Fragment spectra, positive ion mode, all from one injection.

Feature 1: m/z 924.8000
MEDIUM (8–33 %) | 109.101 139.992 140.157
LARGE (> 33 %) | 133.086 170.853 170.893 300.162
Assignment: Likely formula C59H102O6 ([M+NH4]+, ion C59H106NO6+). Retention time: 12.7 min. Energy setting: 35.

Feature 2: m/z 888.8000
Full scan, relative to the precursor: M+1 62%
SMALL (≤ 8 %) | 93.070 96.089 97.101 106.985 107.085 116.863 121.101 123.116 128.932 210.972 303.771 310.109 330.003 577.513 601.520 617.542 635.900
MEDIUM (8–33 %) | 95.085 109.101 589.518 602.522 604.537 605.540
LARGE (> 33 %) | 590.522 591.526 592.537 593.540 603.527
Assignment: Composition C56H106NO6+; not identified further. Retention time: 12.7 min. Energy setting: 35.

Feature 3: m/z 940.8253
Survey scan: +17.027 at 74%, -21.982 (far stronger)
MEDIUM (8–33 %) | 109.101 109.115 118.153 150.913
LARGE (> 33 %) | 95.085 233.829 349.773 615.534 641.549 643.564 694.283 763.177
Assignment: Tentative composition C60H108NO6+. What was isolated is the M+2 isotope of that ion. Retention time: 12.7 min. Energy setting: 35.

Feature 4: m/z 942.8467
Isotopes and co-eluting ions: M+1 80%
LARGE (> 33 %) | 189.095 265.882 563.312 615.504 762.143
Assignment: Tentative composition C60H112NO6+. Much of the strong signal is not assigned to this ion. Retention time: 12.7 min. Energy setting: 35.

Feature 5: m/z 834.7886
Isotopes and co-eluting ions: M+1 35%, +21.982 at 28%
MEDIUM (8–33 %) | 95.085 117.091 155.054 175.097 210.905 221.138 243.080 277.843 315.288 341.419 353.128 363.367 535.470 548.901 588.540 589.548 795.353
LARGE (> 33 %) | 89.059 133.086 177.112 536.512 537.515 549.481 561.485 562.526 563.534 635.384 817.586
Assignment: Tentative composition C53H104NO5+. This scan alone may not settle the call. Retention time: 12.7 min. Energy setting: 35.

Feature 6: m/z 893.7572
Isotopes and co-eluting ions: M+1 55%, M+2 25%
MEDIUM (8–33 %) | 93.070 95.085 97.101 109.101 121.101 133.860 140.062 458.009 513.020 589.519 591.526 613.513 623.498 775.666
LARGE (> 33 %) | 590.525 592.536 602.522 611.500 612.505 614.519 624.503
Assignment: Composition C56H102NaO6+; not identified further. This ion alone may not settle the call. Retention time: 12.7 min. Energy setting: 35.

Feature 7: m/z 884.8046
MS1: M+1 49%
SMALL (≤ 8 %) | 95.085 [C7H11+] 97.101 [C7H13+] 111.117 260.268 273.229 460.018 502.951 589.557 601.519 801.472
MEDIUM (8–33 %) | 585.524 [C39H69O3+] 599.504 [C39H67O4+]
LARGE (> 33 %) | 587.540 [C39H71O3+]
Assignment: Likely formula C57H102O5 ([M+NH4]+, ion C57H106NO5+). Retention time: 12.7 min. Energy setting: 35.

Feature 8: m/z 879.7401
SMALL (≤ 8 %) | 95.085 [C7H11+] 97.101 [C7H13+] 109.101 [C8H13+] 117.091 [C6H13O2+] 121.101 [C9H13+] 133.086 177.112 221.138 575.502 [C37H67O4+] 577.514 [C35H70NaO4+] 578.520 579.522 580.528 597.484 599.502 601.521 603.531 605.537 606.541 623.502 [C39H68NaO4+]
LARGE (> 33 %) | 879.740 [C55H100NaO6+ (precursor)]
Assignment: Likely formula C55H100O6 ([M+Na]+, ion C55H100NaO6+). This scan alone may not settle the call. The spectrum may be mixed. Retention time: 12.7 min. Energy setting: 35.

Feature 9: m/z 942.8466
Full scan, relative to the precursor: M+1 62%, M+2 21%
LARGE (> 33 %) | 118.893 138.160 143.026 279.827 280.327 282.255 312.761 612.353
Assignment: Tentative composition C60H112NO6+. Much of the strong signal is not assigned to this ion. Retention time: 12.8 min. Energy setting: 35.

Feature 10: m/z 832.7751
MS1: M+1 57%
MEDIUM (8–33 %) | 92.927 97.101 [C7H13+] 97.855 108.988 117.091 [C6H13O2+] 130.156 148.945 191.009 192.113 [C12H16O2+•] 216.064 225.904 344.099 409.357 459.281 548.479 [C35H64O4+•] 549.482 560.514 [C37H68O3+•] 602.626 720.089
LARGE (> 33 %) | 89.059 133.086 177.112 536.512 537.514 562.527 575.500 [C37H67O4+] 817.584
Assignment: Tentative composition C53H102NO5+. Retention time: 12.8 min. Energy setting: 35.

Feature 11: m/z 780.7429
MEDIUM (8–33 %) | 119.094 159.903 166.039 186.826 242.785 434.261 459.071 480.215 537.524 [C35H69O3+] 557.438
LARGE (> 33 %) | 495.444 507.476 [C33H63O3+] 509.491 [C33H65O3+] 521.458 535.507 [C35H67O3+] 563.540 [C37H71O3+]
Assignment: Tentative composition C49H98NO5+. Retention time: 12.8 min. Energy setting: 35.

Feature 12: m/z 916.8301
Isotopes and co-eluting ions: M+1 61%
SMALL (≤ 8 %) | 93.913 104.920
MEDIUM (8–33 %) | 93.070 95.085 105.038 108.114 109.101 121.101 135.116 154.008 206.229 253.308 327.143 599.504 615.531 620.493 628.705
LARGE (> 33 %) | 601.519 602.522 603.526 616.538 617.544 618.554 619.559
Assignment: Composition C58H110NO6+; not identified further. Retention time: 12.8 min. Energy setting: 35.

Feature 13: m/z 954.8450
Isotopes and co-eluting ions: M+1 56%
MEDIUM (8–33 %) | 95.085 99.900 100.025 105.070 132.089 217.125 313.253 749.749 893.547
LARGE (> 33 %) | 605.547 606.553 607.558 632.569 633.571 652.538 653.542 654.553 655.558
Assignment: Composition C61H112NO6+; not identified further. Retention time: 12.8 min. Energy setting: 35.

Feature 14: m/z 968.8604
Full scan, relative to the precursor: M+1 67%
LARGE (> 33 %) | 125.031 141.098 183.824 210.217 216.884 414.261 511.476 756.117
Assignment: Tentative composition C62H114NO6+. This scan alone may not settle the call. Much of the strong signal is not assigned to this ion. Retention time: 12.8 min. Energy setting: 35.

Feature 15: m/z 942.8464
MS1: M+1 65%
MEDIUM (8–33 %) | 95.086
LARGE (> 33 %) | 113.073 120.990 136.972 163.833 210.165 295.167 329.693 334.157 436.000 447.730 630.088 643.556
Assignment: Tentative composition C60H112NO6+. Much of the strong signal is not assigned to this ion. Retention time: 12.8 min. Energy setting: 35.

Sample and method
Species: Homo sapiens
Mass spectrometer: Obitrap ID-X Tribrid
Sample metadata: decomposition stage: Fresh; time: 2-10 days (fresh, pre-placement); clinical group: deceased body donor; method: reversed-phase C18, positive ESI, lipidomics; material: tibial bone
Study: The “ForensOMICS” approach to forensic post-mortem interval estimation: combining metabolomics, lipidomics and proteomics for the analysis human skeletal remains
